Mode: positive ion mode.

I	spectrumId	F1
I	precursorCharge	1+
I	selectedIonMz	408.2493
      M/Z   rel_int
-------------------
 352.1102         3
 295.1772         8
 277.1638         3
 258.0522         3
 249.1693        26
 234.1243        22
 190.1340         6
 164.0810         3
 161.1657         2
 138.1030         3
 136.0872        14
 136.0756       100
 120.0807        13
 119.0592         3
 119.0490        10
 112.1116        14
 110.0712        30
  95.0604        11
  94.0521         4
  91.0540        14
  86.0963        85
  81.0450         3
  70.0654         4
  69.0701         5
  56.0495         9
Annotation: Tentatively Neurotensin 11-13, CCC(C)C(NC(=O)C(N)Cc1ccc(O)cc1)C(=O)NC(CC(C)C)C(=O)O or a related isomer (C21H33N3O5, [M+H]+). tR 138 s. CE 50.
Ranked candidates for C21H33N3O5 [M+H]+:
- Tyr-Leu-Leu, CC(C)CC(NC(=O)C(CC(C)C)NC(=O)C(N)Cc1ccc(O)cc1)C(=O)O 19%
- Neurotensin 11-13, CCC(C)C(NC(=O)C(N)Cc1ccc(O)cc1)C(=O)NC(CC(C)C)C(=O)O 12%
- Tyr-Leu-Ile, CCC(C)C(NC(=O)C(CC(C)C)NC(=O)C(N)Cc1ccc(O)cc1)C(=O)O 5%
- not listed 64%
Peaks:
- 56.0495 C3H6N+
- 69.0701 C5H9+
- 86.0963 C5H12N+
- 91.0540 C7H7+
- 95.0604 C5H7N2+
- 110.0712 C5H8N3+
- 112.1116 C7H14N+
- 119.0490 C8H7O+
- 120.0807 C8H10N+
- 136.0756 C8H10NO+
- 136.0872 C7H10N3+
- 190.1340 C11H16N3+
- 234.1243 C12H16N3O2+
- 249.1693 C12H25O5+

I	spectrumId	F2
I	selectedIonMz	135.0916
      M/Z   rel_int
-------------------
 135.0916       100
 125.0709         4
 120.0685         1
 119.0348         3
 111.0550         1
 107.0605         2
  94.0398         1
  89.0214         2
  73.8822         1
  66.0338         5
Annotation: Tentative composition C8H11N2+. tR 138 s. CE 50.

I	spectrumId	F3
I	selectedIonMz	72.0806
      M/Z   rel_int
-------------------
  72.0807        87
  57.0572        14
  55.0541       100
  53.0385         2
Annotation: Composition C4H10N+; not identified further. Possibly formed in the source. tR 139 s. CE 50.
Peaks:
- 55.0541 C4H7+
- 72.0807 C4H10N+ precursor

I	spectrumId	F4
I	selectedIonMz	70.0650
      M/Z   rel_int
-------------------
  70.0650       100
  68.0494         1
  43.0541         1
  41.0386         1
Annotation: Composition C4H8N+; not identified further. tR 139 s. CE 50.
Peaks:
- 41.0386 C3H5+
- 43.0541 C3H7+
- 70.0650 C4H8N+ precursor

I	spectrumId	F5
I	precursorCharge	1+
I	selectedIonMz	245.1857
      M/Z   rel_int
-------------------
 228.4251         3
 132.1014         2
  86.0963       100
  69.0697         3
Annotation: Tentatively H-Leu-Ile-OH, CCC(C)C(NC(=O)C(N)CC(C)C)C(=O)O or a related isomer (C12H24N2O3, [M+H]+). tR 140 s. CE 50.
Ranked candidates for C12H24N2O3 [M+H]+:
- Isoleucylisoleucine, CCC(C)C(N)C(=O)NC(C(=O)O)C(C)CC 6%
- Leucylleucine, CC(C)CC(N)C(=O)NC(CC(C)C)C(=O)O 5%
- H-Leu-Ile-OH, CCC(C)C(NC(=O)C(N)CC(C)C)C(=O)O 5%
- H-Ile-Leu-OH, CCC(C)C(N)C(=O)NC(CC(C)C)C(=O)O 4%
- not listed 80%
Peaks:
- 86.0963 C5H12N+

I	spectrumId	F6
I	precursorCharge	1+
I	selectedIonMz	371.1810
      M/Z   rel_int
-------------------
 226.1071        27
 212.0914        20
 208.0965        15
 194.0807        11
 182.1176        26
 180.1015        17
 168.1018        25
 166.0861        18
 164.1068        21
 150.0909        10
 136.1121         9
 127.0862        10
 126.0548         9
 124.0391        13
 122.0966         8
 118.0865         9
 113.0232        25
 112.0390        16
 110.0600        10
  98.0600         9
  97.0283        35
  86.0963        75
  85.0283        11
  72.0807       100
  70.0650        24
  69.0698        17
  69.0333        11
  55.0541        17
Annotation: Ion C17H27N2O7+, likely [M+H]+ of C17H26N2O7; structure open. tR 140 s. CE 50.
Peaks:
- 55.0541 C4H7+
- 69.0333 C4H5O+
- 69.0698 C5H9+
- 70.0650 C4H8N+
- 72.0807 C4H10N+
- 85.0283 C4H5O2+
- 86.0963 C5H12N+
- 97.0283 C5H5O2+
- 98.0600 C5H8NO+
- 110.0600 C6H8NO+
- 112.0390 C5H6NO2+
- 113.0232 C5H5O3+
- 118.0865 C5H12NO2+
- 122.0966 C8H12N+
- 124.0391 C6H6NO2+
- 126.0548 C6H8NO2+
- 127.0862 C6H11N2O+
- 136.1121 C9H14N+
- 150.0909 C9H12NO+
- 164.1068 C10H14NO+
- 166.0861 C9H12NO2+
- 168.1018 C9H14NO2+
- 180.1015 C10H14NO2+
- 182.1176 C10H16NO2+
- 194.0807 C10H12NO3+
- 208.0965 C11H14NO3+
- 212.0914 C10H14NO4+
- 226.1071 C11H16NO4+

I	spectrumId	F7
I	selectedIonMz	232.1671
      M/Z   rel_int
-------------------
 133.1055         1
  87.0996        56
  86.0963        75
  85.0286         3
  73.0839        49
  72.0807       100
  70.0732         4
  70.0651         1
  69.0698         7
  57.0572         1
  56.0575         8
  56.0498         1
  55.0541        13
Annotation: Low-mass fragments fit 86.0963 C5H12N+, 72.0807 C4H10N+, 69.0698 C5H9+, 55.0541 C4H7+. The spectrum may be mixed. tR 140 s. CE 50.

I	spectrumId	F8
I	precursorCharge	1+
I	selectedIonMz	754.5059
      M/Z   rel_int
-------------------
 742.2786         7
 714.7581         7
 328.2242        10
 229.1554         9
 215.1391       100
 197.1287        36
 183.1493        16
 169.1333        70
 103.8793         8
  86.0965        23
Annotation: Tentative composition C37H68N7O9+. tR 142 s. CE 50.
Peaks:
- 86.0965 C5H12N+
- 169.1333 C9H17N2O+
- 183.1493 C10H19N2O+
- 197.1287 C10H17N2O2+
- 215.1391 C10H19N2O3+
- 229.1554 C11H21N2O3+
- 328.2242 C17H26N7+

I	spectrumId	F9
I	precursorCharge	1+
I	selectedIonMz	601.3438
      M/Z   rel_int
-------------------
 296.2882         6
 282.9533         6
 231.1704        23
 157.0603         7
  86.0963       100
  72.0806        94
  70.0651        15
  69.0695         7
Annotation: Tentative formulas, best first: C28H49N4O10+, score 0.77. The first would be C28H48N4O10 as [M+H]+. If C28H49N4O10+: main product ions: 231.1704 C11H23N2O3+, 157.0603 C6H9N2O3+, 86.0963 C5H12N+, 72.0806 C4H10N+, 70.0651 C4H8N+, 69.0695 C5H9+. tR 143 s. CE 50.

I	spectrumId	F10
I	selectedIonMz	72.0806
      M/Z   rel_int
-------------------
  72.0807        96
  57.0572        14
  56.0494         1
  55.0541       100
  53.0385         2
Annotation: Composition C4H10N+; not identified further. Possibly formed in the source. tR 144 s. CE 50.
Peaks:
- 55.0541 C4H7+
- 72.0807 C4H10N+ precursor

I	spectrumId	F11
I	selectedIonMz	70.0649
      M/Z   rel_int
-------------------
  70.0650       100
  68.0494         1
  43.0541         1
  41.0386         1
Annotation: Composition C4H8N+; not identified further. tR 144 s. CE 50.
Peaks:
- 41.0386 C3H5+
- 43.0541 C3H7+
- 70.0650 C4H8N+ precursor

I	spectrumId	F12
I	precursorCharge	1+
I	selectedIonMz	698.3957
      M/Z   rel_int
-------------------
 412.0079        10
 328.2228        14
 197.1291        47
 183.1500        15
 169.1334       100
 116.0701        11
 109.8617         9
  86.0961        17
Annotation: Low-mass fragments fit 169.1334 C9H17N2O+, 116.0701 C5H10NO2+, 86.0961 C5H12N+. tR 144 s. CE 50.

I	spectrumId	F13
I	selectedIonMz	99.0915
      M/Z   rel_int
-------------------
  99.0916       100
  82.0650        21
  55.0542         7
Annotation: Composition C5H11N2+; not identified further. tR 145 s. CE 50.
Ranked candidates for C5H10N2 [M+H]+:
- 5-aminopentanenitrile, N#CCCCCN 44%
- not listed 56%
Peaks:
- 55.0542 C4H7+
- 82.0650 C5H8N+
- 99.0916 C5H11N2+ precursor

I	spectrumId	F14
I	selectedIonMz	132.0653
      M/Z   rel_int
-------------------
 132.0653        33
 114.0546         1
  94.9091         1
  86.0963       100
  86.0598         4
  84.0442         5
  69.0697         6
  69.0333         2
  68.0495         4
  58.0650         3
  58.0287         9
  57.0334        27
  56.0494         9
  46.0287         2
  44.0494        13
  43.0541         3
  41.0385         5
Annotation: Composition C5H10NO3+; not identified further. Much of the strong signal is not assigned to this ion. The spectrum may be mixed. tR 145 s. CE 50.

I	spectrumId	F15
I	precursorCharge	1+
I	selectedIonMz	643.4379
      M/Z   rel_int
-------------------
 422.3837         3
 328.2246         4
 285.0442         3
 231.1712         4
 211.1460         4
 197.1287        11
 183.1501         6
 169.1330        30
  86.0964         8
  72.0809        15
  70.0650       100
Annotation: Tentative composition C31H59N6O8+. tR 145 s. CE 50.
Peaks:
- 70.0650 C4H8N+
- 72.0809 C4H10N+
- 86.0964 C5H12N+
- 169.1330 C9H17N2O+
- 197.1287 C10H17N2O2+

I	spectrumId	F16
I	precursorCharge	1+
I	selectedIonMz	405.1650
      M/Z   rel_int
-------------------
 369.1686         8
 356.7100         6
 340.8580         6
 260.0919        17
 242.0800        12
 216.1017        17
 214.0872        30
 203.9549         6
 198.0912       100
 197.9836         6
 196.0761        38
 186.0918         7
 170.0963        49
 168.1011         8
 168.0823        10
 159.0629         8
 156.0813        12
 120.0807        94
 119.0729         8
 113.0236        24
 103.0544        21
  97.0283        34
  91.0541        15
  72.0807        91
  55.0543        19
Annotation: Ion C20H25N2O7+, likely [M+H]+ of C20H24N2O7; structure open. tR 145 s. CE 50.
Peaks:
- 55.0543 C4H7+
- 72.0807 C4H10N+
- 91.0541 C7H7+
- 97.0283 C5H5O2+
- 103.0544 C8H7+
- 113.0236 C5H5O3+
- 120.0807 C8H10N+
- 156.0813 C11H10N+
- 168.1011 C9H14NO2+
- 170.0963 C12H12N+
- 186.0918 C12H12NO+
- 196.0761 C13H10NO+
- 198.0912 C13H12NO+
- 216.1017 C13H14NO2+
- 242.0800 C14H12NO3+
- 260.0919 C14H14NO4+

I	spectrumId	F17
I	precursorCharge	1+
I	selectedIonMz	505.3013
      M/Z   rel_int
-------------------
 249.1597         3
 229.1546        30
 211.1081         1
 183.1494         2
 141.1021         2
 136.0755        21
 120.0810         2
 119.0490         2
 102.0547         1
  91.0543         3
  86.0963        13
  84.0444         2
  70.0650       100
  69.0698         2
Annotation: Tentatively CCC(C)C(NC(=O)C1CCCN1C(=O)C(NC(=O)C(N)Cc1ccc(O)cc1)C(C)CC)C(=O)O or a related isomer (C26H40N4O6, [M+H]+). tR 145 s. CE 50.
Peaks:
- 70.0650 C4H8N+
- 86.0963 C5H12N+
- 136.0755 C8H10NO+
- 229.1546 C11H21N2O3+

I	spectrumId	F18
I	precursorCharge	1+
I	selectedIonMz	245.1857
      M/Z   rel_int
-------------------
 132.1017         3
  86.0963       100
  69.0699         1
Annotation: Tentatively H-Leu-Ile-OH, CCC(C)C(NC(=O)C(N)CC(C)C)C(=O)O or a related isomer (C12H24N2O3, [M+H]+). tR 146 s. CE 50.
Ranked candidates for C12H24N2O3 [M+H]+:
- Isoleucylisoleucine, CCC(C)C(N)C(=O)NC(C(=O)O)C(C)CC 6%
- Leucylleucine, CC(C)CC(N)C(=O)NC(CC(C)C)C(=O)O 5%
- H-Leu-Ile-OH, CCC(C)C(NC(=O)C(N)CC(C)C)C(=O)O 5%
- H-Ile-Leu-OH, CCC(C)C(N)C(=O)NC(CC(C)C)C(=O)O 4%
- not listed 80%
Peaks:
- 86.0963 C5H12N+

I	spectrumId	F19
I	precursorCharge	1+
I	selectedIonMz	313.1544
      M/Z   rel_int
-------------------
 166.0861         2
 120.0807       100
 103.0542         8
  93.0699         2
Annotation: Likely Phe-Phe, NC(Cc1ccccc1)C(=O)NC(Cc1ccccc1)C(=O)O or a close isomer (C18H20N2O3, [M+H]+). tR 146 s. CE 50.
Ranked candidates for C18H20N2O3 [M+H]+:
- Phe-Phe, NC(Cc1ccccc1)C(=O)NC(Cc1ccccc1)C(=O)O 82%
- not listed 18%
Peaks:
- 103.0542 C8H7+
- 120.0807 C8H10N+

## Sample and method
Source: Escherichia coli
Mass spectrometer: Thermo Orbitrap Exploris 240
Material: culture supernatant
Time: 0 h
Strain: clinical isolate
Dose: 4x MIC
Dataset: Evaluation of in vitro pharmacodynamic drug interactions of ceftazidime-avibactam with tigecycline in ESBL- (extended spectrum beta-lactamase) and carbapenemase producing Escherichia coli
